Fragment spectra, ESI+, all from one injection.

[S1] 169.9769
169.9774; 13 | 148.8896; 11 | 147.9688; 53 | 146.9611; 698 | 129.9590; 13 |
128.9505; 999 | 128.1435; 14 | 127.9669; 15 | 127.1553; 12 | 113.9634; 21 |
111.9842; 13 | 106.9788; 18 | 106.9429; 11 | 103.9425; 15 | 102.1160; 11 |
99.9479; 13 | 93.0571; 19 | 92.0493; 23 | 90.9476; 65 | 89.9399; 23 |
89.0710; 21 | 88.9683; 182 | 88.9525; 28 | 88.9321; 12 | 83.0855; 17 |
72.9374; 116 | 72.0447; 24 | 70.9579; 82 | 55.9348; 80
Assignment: Likely inorganic or metal-containing ion. Retention time: 6.3 min.

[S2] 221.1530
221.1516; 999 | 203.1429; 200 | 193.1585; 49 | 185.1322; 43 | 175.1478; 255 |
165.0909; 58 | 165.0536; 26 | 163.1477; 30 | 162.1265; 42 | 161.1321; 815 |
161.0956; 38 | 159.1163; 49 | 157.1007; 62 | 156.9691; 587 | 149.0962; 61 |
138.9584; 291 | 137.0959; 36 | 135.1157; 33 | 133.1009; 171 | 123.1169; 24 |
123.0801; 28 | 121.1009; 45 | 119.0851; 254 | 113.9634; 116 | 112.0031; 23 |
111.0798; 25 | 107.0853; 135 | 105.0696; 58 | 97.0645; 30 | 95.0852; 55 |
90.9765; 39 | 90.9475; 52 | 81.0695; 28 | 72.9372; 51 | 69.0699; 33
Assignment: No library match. No confident formula. Precursor loses H2O to 203.1429, CH2O2 to 175.1478, C2H4O2 to 161.1321. Small ions: 161.1321 C12H17+, 159.1163 C12H15+, 149.0962 C10H13O+, 133.1009 C10H13+, 121.1009 C9H13+, 119.0851 C9H11+, 107.0853 C8H11+, 105.0696 C8H9+, 95.0852 C7H11+. Retention time: 6.4 min.

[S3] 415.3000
415.3019; 999 C21H44NaO6+ precursor | 397.3070; 70 | 255.2105; 91 | 120.8600; 49 | 115.0363; 328 C3H8NaO3+
Assignment: Best ion formula, uncertain: C21H44NaO6+. A better scan would help confirm this. Retention time: 6.4 min.

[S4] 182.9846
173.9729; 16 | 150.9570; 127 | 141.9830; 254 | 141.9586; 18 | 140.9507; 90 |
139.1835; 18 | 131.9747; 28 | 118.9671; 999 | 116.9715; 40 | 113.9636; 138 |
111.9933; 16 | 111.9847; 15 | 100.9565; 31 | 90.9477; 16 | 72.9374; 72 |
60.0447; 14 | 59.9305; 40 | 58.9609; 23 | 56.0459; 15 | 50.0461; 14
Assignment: Likely inorganic or metal-containing ion. Retention time: 6.4 min.

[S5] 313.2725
313.2724; 999 C19H37O3+ precursor | 263.0600; 44 | 248.8991; 165 | 239.2408; 52 | 192.9100; 89 |
138.1285; 41 | 109.1010; 191 C8H13+ | 95.0853; 101 C7H11+ | 85.1012; 237 C6H13+ | 83.0855; 73 C6H11+ |
81.0698; 109 C6H9+ | 71.0856; 407 C5H11+ | 69.0699; 65 C5H9+ | 64.9354; 41 | 57.0702; 521 C4H9+ |
57.0340; 61 C3H5O+
Assignment: Likely the lipid MG 16:0 (C19H38O4, [M+H-H2O]+). Retention time: 6.4 min.

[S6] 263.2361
263.2359; 999 C18H31O+ precursor | 245.2259; 304 C18H29+ | 163.1477; 85 C12H19+ | 149.1322; 120 C11H17+ | 147.1166; 194 C11H15+ |
135.1166; 186 C10H15+ | 133.1008; 101 C10H13+ | 123.1164; 73 C9H15+ | 121.1009; 196 C9H13+ | 109.1009; 277 C8H13+ |
107.0854; 105 C8H11+ | 105.0696; 69 C8H9+ | 97.0650; 65 C6H9O+ | 95.0852; 545 C7H11+ | 93.0698; 190 C7H9+ |
85.0648; 57 C5H9O+ | 81.0699; 449 C6H9+ | 79.0541; 83 C6H7+ | 69.0701; 72 C5H9+ | 67.0545; 242 C5H7+ |
57.0701; 67 C4H9+ | 55.0547; 50 C4H7+
Assignment: The ion is C18H31O+. Class: Fatty Acyls. Retention time: 6.4 min.

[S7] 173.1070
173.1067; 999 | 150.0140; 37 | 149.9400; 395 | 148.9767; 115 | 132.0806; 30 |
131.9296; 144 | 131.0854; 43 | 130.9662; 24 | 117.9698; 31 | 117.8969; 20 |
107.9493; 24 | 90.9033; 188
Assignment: Likely inorganic or metal-containing ion. Retention time: 6.5 min.

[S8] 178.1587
178.1581; 999 C12H20N+ precursor | 155.9748; 128 | 135.1173; 35 C10H15+ | 134.0967; 156 C9H12N+ | 121.1013; 154 C9H13+ |
119.0487; 191 | 109.1015; 39 C8H13+ | 107.0854; 58 C8H11+ | 102.9482; 36 | 96.9378; 30 |
95.0856; 176 C7H11+ | 93.0700; 36 C7H9+ | 91.0542; 52 C7H7+ | 88.0217; 43 | 81.0700; 101 C6H9+ |
58.0657; 42 C3H8N+
Assignment: Best ion formula, uncertain: C12H20N+. Retention time: 6.6 min.

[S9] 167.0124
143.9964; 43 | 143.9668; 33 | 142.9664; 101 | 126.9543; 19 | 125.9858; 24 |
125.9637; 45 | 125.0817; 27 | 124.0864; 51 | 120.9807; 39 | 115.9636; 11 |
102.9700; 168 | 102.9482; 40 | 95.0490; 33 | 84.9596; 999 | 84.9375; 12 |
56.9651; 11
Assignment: Likely inorganic or metal-containing ion. Retention time: 6.6 min.

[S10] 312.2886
312.2893; 999 C19H38NO2+ precursor | 294.2776; 247 C19H36NO+ | 291.7815; 64 | 270.2791; 340 C17H36NO+ | 266.9095; 77 |
252.2684; 302 C17H34N+ | 248.8994; 147 | 192.9099; 88 | 189.2151; 74 | 173.9558; 63 |
109.1011; 119 C8H13+ | 97.1009; 68 C7H13+ | 95.0854; 288 C7H11+ | 84.9596; 102 | 83.0855; 76 C6H11+ |
81.0698; 154 C6H9+ | 75.9869; 57 | 69.0702; 71 C5H9+ | 67.0545; 286 C5H7+ | 66.9658; 53 |
64.0508; 52 | 60.0446; 687 C2H6NO+ | 57.0702; 76 C4H9+ | 56.0498; 71 C3H6N+
Assignment: A weak lead: Cer 19:0;O2, C19H39NO3, [M+H-H2O]+. Retention time: 6.7 min.

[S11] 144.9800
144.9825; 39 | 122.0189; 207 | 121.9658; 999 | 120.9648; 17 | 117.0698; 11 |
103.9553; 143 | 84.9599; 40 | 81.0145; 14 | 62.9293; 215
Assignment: Likely inorganic or metal-containing ion. Retention time: 6.7 min.

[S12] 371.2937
371.2938; 999 C25H39O2+ precursor | 339.2675; 93 C24H35O+ | 321.2561; 89 C24H33+ | 289.2155; 80 C19H29O2+ | 275.2002; 79 C18H27O2+ |
261.1838; 157 C17H25O2+ | 235.1692; 136 C15H23O2+ | 229.1944; 70 C17H25+ | 229.1578; 78 C16H21O+ | 215.1791; 263 C16H23+ |
211.1476; 95 C16H19+ | 203.1790; 84 C15H23+ | 203.1423; 75 C14H19O+ | 201.1637; 83 C15H21+ | 189.1634; 107 C14H21+ |
187.1477; 45 C14H19+ | 175.1473; 155 C13H19+ | 173.1320; 73 C13H17+ | 163.1479; 95 C12H19+ | 161.1318; 200 C12H17+ |
159.1163; 79 C12H15+ | 149.1313; 167 C11H17+ | 147.1163; 170 C11H15+ | 135.1165; 287 C10H15+ | 133.1004; 188 C10H13+ |
121.1008; 209 C9H13+ | 119.0853; 130 C9H11+ | 115.0748; 106 C6H11O2+ | 109.1009; 253 C8H13+ | 107.0850; 190 C8H11+ |
105.0697; 98 C8H9+ | 95.0853; 287 C7H11+ | 93.0696; 116 C7H9+ | 83.0853; 71 C6H11+ | 81.0699; 221 C6H9+ |
67.0543; 79 C5H7+
Assignment: Likely Methyl Deoxycholate, COC(=O)CCC(C)C1CCC2C3CCC4CC(O)CCC4(C)C3CC(O)C12C or a close isomer (C25H42O4, [M+H-2H2O]+). Class: Steroids and steroid derivatives. Retention time: 6.7 min.
Structure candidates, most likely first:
- Methyl Deoxycholate, COC(=O)CCC(C)C1CCC2C3CCC4CC(O)CCC4(C)C3CC(O)C12C as [M+H-2H2O]+ (0.24)
- COC(=O)CCC(C)C1CCC2C3C(O)CC4CC(O)CCC4(C)C3CCC12C as [M+H-2H2O]+ (0.06)
- COC(=O)CCC(C)C1CCC2C3CCC4C=CCCC4(C)C3CC(O)C12C as [M+H-H2O]+ (0.05)
- COC(=O)CCC(C)C1CCC2C3CCC4CC(O)CCC4(C)C3C(O)CC12C as [M+H-2H2O]+ (0.05)
- CC(CCC(=O)O)C1(C)CCC2C3C(O)CC4CC(O)CCC4(C)C3CCC21C as [M+H-2H2O]+ (0.03)
- other (0.57)

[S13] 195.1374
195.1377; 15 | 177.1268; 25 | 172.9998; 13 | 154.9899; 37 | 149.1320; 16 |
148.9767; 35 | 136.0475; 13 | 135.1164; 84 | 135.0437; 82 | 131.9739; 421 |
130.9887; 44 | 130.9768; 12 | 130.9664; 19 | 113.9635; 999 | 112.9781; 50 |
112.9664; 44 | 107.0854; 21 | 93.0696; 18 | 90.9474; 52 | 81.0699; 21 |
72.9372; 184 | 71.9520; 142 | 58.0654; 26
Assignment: Likely formula C12H18O2 ([M+H]+, ion C12H19O2+). Much of the strong signal is not assigned to this ion. Retention time: 6.8 min.

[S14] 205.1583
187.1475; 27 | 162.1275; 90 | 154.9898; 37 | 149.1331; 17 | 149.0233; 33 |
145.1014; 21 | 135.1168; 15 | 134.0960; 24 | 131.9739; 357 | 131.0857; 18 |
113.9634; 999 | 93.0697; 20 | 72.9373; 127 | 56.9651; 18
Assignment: The ion is C14H21O+. A better scan would help confirm this. Much of the strong signal is not assigned to this ion. Retention time: 6.8 min.

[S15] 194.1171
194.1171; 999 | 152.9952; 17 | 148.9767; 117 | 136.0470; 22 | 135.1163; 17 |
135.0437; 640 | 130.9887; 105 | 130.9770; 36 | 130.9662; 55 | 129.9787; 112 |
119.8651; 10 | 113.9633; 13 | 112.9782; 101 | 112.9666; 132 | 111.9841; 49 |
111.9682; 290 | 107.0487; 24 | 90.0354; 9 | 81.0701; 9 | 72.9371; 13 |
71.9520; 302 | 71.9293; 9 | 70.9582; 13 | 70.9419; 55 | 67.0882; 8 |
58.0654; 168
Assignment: Likely formula C11H16NO2 ([M]+, ion C11H16NO2+). Retention time: 6.8 min.

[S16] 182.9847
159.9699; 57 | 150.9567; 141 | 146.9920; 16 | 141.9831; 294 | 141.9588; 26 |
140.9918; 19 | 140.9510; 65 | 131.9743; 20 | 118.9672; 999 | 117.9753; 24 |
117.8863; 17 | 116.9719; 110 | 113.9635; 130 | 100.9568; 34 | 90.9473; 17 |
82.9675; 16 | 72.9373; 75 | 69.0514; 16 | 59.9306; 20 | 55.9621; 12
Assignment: Likely inorganic or metal-containing ion. Retention time: 6.8 min.

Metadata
Species: Rattus
Instrument: Q Exactive
Study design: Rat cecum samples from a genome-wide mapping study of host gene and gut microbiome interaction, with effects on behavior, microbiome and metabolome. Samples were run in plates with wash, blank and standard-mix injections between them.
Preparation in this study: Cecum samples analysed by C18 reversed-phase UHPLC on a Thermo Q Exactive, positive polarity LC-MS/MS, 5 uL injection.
Material: cecum
Method: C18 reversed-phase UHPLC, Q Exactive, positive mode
Data set: SEED - Rat Cecum
Tags: SEED, CMI, rat, cecum
